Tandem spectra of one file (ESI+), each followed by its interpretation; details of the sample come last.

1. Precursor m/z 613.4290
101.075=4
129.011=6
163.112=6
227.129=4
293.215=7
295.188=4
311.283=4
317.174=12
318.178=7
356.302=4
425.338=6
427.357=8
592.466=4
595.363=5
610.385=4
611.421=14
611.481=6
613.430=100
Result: Tentative composition C32H62NaO9+. This ion alone may not settle the call. tR 457 s.

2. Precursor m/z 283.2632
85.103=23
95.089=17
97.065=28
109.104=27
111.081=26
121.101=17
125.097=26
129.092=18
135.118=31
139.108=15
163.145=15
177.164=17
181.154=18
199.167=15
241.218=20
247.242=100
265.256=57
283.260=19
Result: Ion formula C18H35O2+; adduct and structure open. tR 457 s.

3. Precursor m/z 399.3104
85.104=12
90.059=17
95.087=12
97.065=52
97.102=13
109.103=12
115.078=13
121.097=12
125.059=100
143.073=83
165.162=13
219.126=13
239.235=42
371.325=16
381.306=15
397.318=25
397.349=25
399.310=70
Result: Tentative composition C23H43O5+. This scan alone may not settle the call. tR 458 s.

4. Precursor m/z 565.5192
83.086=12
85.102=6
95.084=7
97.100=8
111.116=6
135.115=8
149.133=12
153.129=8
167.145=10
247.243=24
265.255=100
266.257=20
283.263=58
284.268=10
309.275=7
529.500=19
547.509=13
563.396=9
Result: Ion formula C36H69O4+; adduct and structure open. Likely class: Fatty Acyls. tR 459 s.
Peaks:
  83.086 C6H11+
  85.102 C6H13+
  97.100 C7H13+
  111.116 C8H15+
  149.133 C11H17+
  247.243 C18H31+
  283.263 C18H35O2+
  529.500 C36H65O2+ (2 H2O lost)
  547.509 C36H67O3+ (H2O lost)

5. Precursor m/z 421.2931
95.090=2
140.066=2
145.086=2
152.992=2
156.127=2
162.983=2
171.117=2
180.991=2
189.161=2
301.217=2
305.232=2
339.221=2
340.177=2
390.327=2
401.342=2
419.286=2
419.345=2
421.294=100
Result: Tentative composition C23H42NaO5+. This ion alone may not settle the call. tR 459 s.

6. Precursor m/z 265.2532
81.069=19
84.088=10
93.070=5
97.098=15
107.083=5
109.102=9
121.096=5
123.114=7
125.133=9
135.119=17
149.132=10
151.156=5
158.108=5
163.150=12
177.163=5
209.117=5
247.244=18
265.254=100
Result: Ion formula C18H33O+; adduct and structure open. tR 459 s.

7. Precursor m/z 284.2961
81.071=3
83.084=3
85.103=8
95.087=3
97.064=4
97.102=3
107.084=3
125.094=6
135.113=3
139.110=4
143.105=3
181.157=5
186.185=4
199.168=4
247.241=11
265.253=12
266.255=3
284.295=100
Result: Tentative composition C18H38NO+. This scan alone may not settle the call. tR 460 s.

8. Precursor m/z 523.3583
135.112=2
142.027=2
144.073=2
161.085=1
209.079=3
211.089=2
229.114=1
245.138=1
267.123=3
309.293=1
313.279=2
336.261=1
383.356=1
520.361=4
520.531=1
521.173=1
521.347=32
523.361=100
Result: Tentative composition C28H52NaO7+. This scan alone may not settle the call. tR 460 s.

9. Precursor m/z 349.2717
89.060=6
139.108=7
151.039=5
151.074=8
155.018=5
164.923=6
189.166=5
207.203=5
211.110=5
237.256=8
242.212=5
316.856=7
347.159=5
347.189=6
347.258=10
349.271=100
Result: Ion formula C20H38NaO3+; adduct and structure open. This ion alone may not settle the call. tR 461 s.

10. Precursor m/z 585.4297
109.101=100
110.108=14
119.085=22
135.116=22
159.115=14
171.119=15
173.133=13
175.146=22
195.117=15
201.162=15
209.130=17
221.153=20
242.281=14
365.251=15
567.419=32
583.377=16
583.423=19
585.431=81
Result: Tentative composition C40H57O3+. Likely class: Prenol lipids. tR 462 s.
Chance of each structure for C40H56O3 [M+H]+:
  capsanthin, CC(C=CC=C(C)C=CC(=O)C1(C)CC(O)CC1(C)C)=CC=CC=C(C)C=CC=C(C)C=CC1=C(C)CC(O)CC1(C)C: 30%
  Lutein 5,6-epoxide, CC(C=CC=C(C)C=CC1C(C)=CC(O)CC1(C)C)=CC=CC=C(C)C=CC=C(C)C=CC12OC1(C)CC(O)CC2(C)C: 18%
  CC(C=CC=C(C)C=CC12OC1(C)CCCC2(C)C)=CC=CC=C(C)C=CC=C(C)C=CC12OC1(C)CC(O)CC2(C)C: 4%
  loroxanthin, CC(C=CC=C(C)C=CC1C(C)=CC(O)CC1(C)C)=CC=CC=C(C)C=CC=C(C=CC1=C(C)CC(O)CC1(C)C)CO: 4%
  other: 44%
Peaks:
  109.101 C8H13+
  119.085 C9H11+
  135.116 C10H15+
  173.133 C13H17+
  195.117 C15H15+
  221.153 C14H21O2+
  567.419 C40H55O2+ (H2O lost)
  585.431 precursor

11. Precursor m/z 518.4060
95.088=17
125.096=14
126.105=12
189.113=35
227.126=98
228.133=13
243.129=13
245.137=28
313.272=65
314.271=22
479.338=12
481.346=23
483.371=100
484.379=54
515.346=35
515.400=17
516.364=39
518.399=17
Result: Tentative composition C28H56NO7+. tR 463 s.

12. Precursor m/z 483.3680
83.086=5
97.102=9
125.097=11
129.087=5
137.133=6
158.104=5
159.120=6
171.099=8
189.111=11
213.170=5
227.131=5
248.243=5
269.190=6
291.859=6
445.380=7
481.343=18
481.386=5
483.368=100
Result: Small ions: 137.133 C10H17+, 125.097 C8H13O+, 83.086 C6H11+. tR 464 s.

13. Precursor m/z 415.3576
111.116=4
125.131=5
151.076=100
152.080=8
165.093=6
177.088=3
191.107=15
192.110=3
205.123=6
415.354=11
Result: Tentative composition C28H47O2+. Likely class: Prenol lipids. tR 465 s.
Chance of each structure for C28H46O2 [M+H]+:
  CC(C)=CCCC(C)CCCC(C)CCCC1(C)CCc2cc(O)c(C)c(C)c2O1: 28%
  CC(C)=CCCC(C)CCCC(C)CCCC1(C)CCc2c(C)c(O)cc(C)c2O1: 13%
  other: 59%
Peaks:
  151.076 C9H11O2+
  191.107 C12H15O2+
  205.123 C13H17O2+
  415.354 precursor

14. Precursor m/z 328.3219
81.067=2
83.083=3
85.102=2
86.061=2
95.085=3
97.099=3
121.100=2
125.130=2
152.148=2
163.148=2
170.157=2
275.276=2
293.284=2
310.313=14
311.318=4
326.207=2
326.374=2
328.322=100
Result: Ion formula C20H42NO2+; adduct and structure open. tR 465 s.

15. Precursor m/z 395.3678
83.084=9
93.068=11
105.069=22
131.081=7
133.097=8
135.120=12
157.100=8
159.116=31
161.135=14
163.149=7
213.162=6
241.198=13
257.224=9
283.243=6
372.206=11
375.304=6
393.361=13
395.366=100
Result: Tentative composition C29H47+. tR 470 s.

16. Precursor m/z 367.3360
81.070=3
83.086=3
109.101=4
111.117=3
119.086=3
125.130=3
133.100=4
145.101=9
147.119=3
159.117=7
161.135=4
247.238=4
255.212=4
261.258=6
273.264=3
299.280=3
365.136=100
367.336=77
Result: Ion formula C27H43+; adduct and structure open. This scan alone may not settle the call. tR 473 s.

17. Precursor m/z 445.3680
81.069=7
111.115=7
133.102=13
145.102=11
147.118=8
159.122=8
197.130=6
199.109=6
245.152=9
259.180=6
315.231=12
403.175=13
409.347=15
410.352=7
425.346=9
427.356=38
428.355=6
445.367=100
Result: Tentative composition C29H49O3+. tR 473 s.

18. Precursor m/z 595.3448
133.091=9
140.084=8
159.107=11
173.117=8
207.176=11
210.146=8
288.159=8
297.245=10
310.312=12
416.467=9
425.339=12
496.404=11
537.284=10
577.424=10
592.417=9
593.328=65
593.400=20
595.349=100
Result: Tentative composition C30H52NaO10+. This ion alone may not settle the call. tR 473 s.

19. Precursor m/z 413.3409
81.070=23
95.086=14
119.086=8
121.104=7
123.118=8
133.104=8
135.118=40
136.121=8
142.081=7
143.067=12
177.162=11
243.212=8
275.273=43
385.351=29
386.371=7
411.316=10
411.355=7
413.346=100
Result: Small ions: 119.086 C9H11+, 95.086 C7H11+, 81.070 C6H9+. tR 473 s.

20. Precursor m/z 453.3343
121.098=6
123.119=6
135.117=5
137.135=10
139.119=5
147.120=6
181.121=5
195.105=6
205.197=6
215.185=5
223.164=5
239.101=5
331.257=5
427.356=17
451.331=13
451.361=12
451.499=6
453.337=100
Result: Tentative composition C30H45O3+. This scan alone may not settle the call. tR 474 s.

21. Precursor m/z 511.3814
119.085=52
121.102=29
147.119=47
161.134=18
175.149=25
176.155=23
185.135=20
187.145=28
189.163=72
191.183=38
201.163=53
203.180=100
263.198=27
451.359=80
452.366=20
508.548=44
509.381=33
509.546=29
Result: Neutral losses: C2H4O2 to 451.359. Small ions: 119.085 C9H11+. tR 475 s.

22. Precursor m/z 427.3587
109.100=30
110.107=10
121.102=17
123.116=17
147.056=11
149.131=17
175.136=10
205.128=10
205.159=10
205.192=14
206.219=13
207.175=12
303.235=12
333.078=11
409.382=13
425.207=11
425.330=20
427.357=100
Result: Ion formula C29H47O2+; adduct and structure open. This scan alone may not settle the call. tR 475 s.

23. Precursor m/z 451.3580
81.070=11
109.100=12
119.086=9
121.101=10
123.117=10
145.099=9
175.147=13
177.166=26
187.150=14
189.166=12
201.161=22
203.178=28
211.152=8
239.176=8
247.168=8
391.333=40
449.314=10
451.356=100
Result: Ion formula C31H47O2+; adduct and structure open. tR 475 s.

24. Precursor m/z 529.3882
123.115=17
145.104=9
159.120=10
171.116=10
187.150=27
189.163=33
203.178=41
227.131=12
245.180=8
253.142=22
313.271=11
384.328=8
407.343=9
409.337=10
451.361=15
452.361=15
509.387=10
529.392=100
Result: Tentative composition C33H53O5+. This scan alone may not settle the call. tR 475 s.

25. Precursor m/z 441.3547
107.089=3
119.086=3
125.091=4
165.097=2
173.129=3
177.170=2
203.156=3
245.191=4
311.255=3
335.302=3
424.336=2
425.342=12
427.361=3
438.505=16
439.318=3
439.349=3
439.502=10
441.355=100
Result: Small ions: 119.086 C9H11+. tR 476 s.

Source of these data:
Species: Homo sapiens
Instrument: maXis
Study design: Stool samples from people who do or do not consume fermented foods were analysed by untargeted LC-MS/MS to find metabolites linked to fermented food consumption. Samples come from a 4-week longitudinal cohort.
Material: feces
Dataset: Danone fermentation study
